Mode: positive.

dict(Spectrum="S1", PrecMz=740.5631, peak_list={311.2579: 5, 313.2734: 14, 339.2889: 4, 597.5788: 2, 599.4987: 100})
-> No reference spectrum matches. Ranked ion formulas (unconfirmed): C40H79NNaO9+ 0.28. RT 6.4 min.

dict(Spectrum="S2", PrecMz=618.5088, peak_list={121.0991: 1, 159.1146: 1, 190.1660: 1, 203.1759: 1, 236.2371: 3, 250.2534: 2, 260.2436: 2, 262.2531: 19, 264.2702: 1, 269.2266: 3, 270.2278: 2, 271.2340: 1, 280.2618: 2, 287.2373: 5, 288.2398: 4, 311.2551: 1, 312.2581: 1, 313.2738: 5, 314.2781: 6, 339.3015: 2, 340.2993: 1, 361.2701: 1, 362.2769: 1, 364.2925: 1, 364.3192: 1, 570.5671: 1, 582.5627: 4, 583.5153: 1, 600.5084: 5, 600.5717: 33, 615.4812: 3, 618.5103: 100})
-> Best ion formula, uncertain: C38H68NO5+. RT 7.6 min.

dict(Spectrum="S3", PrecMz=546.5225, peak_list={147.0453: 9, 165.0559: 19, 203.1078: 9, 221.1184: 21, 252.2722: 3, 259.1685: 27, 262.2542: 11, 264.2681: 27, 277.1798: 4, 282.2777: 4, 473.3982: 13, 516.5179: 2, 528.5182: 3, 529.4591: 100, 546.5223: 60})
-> Best ion formula, uncertain: C36H68NO2+. RT 8.4 min.

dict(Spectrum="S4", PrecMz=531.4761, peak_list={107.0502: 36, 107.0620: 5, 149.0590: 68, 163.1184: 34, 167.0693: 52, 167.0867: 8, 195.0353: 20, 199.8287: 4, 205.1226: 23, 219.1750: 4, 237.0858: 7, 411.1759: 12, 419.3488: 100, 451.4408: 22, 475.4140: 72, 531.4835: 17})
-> Best ion formula, uncertain: C35H63O3+. A better scan would help confirm this. RT 8.2 min.

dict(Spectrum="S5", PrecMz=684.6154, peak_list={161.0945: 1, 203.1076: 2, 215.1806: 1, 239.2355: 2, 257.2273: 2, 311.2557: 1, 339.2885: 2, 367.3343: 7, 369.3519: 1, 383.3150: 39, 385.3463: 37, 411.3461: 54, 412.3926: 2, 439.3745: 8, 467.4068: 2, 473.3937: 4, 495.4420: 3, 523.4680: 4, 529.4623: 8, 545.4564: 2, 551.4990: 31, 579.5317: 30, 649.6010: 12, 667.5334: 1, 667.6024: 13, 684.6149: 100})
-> Best ion formula, uncertain: C41H82NO6+. A better scan would help confirm this. RT 9.2 min.

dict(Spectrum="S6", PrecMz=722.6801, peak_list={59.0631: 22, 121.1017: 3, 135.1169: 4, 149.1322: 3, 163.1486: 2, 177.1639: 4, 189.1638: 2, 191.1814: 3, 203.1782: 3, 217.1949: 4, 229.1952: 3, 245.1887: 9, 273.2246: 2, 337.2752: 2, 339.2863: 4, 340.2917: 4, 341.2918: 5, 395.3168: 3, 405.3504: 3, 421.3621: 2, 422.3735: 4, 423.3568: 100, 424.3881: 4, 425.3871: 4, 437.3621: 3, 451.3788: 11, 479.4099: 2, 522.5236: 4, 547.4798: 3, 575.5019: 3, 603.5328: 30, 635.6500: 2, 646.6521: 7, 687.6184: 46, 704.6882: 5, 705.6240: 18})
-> Best ion formula, uncertain: C49H88NO2+. Some main peaks are unassigned, so the spectrum may be mixed. RT 9.1 min.

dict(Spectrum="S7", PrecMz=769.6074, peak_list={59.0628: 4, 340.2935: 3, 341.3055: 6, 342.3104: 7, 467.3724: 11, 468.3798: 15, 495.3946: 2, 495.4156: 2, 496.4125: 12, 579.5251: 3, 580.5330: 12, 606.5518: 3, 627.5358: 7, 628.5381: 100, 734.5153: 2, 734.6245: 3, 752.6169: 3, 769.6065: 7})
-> Best ion formula, uncertain: C47H81N2O6+. Another ion of the same compound would help confirm this. RT 8.9 min.
Peak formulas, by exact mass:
- 769.6065 = C47H81N2O6+ (precursor)
- 580.5330 = C36H70NO4+
- 467.3724 = C28H51O5+
- 341.3055 = C21H41O3+

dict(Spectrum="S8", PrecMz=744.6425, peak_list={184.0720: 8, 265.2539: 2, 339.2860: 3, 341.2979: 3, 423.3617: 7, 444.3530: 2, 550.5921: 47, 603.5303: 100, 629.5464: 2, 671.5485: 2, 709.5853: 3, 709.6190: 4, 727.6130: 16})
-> Best ion formula, uncertain: C47H84NO5+. What was isolated is the M+2 isotope of that ion. RT 8.6 min.

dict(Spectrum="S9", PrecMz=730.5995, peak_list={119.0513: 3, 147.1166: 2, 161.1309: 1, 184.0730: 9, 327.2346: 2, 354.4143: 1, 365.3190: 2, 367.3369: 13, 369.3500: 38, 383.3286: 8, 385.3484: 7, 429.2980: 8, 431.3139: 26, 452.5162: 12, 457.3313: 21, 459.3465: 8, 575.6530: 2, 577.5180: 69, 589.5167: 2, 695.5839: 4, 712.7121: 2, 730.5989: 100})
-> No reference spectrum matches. Ranked ion formulas (unconfirmed): C45H80NO6+ 0.30. RT 9.2 min.

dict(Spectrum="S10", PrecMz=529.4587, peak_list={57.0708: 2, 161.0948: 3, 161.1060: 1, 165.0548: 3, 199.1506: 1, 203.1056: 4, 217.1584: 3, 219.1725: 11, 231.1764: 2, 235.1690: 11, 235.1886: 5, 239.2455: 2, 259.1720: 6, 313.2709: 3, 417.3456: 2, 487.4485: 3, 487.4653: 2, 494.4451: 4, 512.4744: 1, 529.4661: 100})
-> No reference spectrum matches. Formula: undetermined. Precursor loses C2H2O to 487.4485. Small ions: 57.0708 C4H9+. RT 7.3 min.

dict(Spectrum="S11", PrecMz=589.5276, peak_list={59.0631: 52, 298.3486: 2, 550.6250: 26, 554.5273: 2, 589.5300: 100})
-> Best ion formula, uncertain: C37H69N2O3+. Another ion of the same compound would help confirm this. RT 8.2 min.

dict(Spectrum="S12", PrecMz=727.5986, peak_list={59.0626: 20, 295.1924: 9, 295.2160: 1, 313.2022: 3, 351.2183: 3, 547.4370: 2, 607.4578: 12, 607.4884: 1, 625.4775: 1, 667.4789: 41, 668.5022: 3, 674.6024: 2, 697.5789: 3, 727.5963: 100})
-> Best ion formula, uncertain: C45H79N2O5+. Another ion of the same compound would help confirm this. RT 7.9 min.

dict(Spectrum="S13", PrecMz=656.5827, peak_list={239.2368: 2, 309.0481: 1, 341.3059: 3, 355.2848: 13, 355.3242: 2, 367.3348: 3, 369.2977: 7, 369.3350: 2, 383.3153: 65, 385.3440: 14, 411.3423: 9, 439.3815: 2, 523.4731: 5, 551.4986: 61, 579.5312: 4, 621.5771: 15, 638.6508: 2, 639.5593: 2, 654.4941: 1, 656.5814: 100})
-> Ion formula C39H78NO6+; adduct and structure open. A better scan would help confirm this. RT 8.9 min.

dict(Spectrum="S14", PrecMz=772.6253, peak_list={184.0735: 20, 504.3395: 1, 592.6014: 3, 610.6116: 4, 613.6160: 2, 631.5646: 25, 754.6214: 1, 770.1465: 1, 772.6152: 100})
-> Probably PC O-36:2, C44H86NO7P, as [M+H]+. A better scan would help confirm this. RT 7.9 min.
Peak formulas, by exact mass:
- 772.6152 = C44H87NO7P+ (precursor)
- 631.5646 = C41H75O4+
- 613.6160 = C39H81O4+
- 610.6116 = C39H80NO3+
- 592.6014 = C39H78NO2+
- 184.0735 = C5H15NO4P+

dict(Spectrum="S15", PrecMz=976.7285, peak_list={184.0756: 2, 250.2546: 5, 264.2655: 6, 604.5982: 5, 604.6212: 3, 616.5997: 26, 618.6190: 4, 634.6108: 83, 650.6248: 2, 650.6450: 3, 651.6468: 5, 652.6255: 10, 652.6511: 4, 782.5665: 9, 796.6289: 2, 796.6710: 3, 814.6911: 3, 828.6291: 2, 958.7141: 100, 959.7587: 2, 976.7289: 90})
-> Best ion formula, uncertain: C53H102NO14+. RT 7.8 min.
Peak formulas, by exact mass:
- 976.7289 = C53H102NO14+ (precursor)
- 958.7141 = C53H100NO13+ (loss of H2O)
- 782.5665 = C40H80NO13+
- 652.6255 = C41H82NO4+
- 634.6108 = C41H80NO3+
- 616.5997 = C41H78NO2+
- 250.2546 = C17H32N+

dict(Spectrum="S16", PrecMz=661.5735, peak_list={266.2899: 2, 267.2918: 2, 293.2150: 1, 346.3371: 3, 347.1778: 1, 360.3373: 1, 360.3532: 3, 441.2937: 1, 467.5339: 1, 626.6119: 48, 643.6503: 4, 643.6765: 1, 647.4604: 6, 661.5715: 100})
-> Likely inorganic or metal-containing ion. RT 9.1 min.

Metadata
Source: Homo sapiens
Strain: HepG2
Material: cultured liver cells
Method: positive mode QTOF
Data set: Metabolomics Workbench ST000665 - GNPS - Nonalcoholic fatty liver disease (NAFLD) Studies
Keywords: Metabolomics Workbench, ST000665, MS analysis
Accession: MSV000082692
